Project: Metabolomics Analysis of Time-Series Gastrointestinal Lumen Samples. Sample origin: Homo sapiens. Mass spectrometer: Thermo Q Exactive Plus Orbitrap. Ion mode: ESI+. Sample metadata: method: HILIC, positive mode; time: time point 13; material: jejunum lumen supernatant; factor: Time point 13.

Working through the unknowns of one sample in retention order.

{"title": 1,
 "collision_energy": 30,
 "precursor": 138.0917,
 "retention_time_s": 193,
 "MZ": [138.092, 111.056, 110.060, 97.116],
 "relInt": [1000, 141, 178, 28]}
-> Likely formula C8H11NO ([M+H]+, ion C8H12NO+). (p = 0.88).
Possible structures for C8H11NO [M+H]+ (probability): 27% o-phenetidine, CCOc1ccccc1N; 5% p-phenetidine, CCOc1ccc(N)cc1; 5% 3-ethoxyaniline, CCOc1cccc(N)c1; 63% other

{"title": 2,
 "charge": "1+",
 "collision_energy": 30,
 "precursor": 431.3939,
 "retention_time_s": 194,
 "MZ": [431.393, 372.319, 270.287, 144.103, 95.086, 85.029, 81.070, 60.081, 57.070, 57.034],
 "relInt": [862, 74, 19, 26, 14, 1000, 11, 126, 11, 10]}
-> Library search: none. No confident formula. Low-mass fragments fit 85.029 C4H5O2+, 60.081 C3H10N+.

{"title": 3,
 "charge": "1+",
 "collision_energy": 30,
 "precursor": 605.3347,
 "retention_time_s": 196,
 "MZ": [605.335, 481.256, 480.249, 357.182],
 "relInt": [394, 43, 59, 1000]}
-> Peaks explained: 480.249 C27H34N3O5+, 357.182 C20H25N2O4+. Likely formula C34H44N4O6 ([M+H]+, ion C34H45N4O6+). Likely class: Tetrapyrroles and derivatives. (p = 0.79)

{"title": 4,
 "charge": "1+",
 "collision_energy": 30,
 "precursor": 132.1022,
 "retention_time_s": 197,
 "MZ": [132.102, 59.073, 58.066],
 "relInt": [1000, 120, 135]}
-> The ion is C6H14NO2+. (p = 1.00)

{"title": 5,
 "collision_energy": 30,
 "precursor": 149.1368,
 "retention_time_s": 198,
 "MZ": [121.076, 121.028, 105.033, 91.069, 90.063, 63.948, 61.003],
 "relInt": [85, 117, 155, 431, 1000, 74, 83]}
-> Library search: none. No confident formula. Precursor loses C3H9N to 90.063.

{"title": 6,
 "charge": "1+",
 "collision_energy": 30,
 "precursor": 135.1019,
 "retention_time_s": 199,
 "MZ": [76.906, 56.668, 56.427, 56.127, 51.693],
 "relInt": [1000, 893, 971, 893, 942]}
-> The ion is C6H15O3+. A better scan would help confirm this. Some main peaks are unassigned, so the spectrum may be mixed.

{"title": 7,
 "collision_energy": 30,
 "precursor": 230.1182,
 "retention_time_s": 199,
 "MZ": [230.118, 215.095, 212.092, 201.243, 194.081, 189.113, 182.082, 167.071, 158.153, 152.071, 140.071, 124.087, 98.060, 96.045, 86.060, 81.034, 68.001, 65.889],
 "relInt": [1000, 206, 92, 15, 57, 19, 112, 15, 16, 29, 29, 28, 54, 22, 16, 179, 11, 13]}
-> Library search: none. No confident formula. Low-mass fragments fit 152.071 C8H10NO2+, 124.087 C6H10N3+, 98.060 C5H8NO+, 96.045 C5H6NO+, 81.034 C5H5O+. The spectrum may be mixed.

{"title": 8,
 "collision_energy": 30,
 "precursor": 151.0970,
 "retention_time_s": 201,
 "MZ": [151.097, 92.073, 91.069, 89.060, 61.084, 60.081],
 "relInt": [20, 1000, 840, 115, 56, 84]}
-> The ion is C6H15O4+. Some main peaks are unassigned, so the spectrum may be mixed. The spectrum may be mixed.

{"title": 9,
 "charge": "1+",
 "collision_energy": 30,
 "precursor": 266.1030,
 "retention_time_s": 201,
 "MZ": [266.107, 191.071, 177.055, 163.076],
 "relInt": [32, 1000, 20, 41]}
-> Main product ions: 191.071 C11H11O3+, 163.076 C10H11O2+. Tentative composition C13H16NO5+. (p = 0.76)

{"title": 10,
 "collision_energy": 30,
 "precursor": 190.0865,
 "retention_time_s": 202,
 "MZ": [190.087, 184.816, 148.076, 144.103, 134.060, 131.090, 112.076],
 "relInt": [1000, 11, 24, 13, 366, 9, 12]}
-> Main product ions: 148.076 C9H10NO+, 134.060 C8H8NO+. Tentative composition C11H12NO2+. May be an in-source fragment. (p = 0.76)

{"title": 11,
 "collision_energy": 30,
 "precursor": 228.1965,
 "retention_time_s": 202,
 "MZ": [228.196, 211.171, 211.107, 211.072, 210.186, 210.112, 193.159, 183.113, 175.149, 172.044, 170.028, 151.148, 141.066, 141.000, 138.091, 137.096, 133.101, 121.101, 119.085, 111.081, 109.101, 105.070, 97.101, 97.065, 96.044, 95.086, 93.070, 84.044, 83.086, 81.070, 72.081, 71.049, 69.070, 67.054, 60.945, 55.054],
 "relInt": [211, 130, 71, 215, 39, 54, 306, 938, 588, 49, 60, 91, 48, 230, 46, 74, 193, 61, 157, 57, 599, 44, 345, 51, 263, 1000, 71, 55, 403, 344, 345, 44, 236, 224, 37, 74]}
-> Tentatively 13-aminotridec-8-enoic acid, NCCCCC=CCCCCCCC(=O)O or a related isomer (C13H25NO2, [M+H]+). (p = 0.54).
Possible structures for C13H25NO2 [M+H]+ (probability): 54% 13-aminotridec-8-enoic acid, NCCCCC=CCCCCCCC(=O)O; 6% 12-oxotridecanamide, CC(=O)CCCCCCCCCCC(N)=O; 3% 13-oxotridecanamide, NC(=O)CCCCCCCCCCCC=O; 37% other

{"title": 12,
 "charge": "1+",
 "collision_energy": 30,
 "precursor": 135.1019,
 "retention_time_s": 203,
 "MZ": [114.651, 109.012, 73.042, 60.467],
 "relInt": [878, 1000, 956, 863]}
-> The ion is C6H15O3+. A better scan would help confirm this. Some main peaks are unassigned, so the spectrum may be mixed.

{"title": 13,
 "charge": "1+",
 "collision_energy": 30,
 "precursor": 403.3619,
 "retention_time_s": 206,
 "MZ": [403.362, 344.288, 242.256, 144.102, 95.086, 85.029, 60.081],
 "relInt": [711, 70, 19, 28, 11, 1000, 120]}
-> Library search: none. No confident formula. Low-mass fragments fit 85.029 C4H5O2+, 60.081 C3H10N+.

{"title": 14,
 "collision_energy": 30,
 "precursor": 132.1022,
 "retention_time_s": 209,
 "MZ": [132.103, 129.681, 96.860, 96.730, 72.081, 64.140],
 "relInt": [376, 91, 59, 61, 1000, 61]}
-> Likely formula C6H13NO2 ([M+H]+, ion C6H14NO2+). A better scan would help confirm this. (p = 0.77)

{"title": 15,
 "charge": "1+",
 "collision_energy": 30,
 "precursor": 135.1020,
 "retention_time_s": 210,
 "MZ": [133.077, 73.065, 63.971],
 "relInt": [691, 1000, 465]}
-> Likely formula C6H14O3 ([M+H]+, ion C6H15O3+).

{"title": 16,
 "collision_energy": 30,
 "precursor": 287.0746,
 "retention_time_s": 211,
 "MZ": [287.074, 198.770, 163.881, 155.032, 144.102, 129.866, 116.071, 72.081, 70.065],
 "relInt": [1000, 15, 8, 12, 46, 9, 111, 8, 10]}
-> The ion is C10H16NaO8+. Another ion of the same compound would help confirm this.
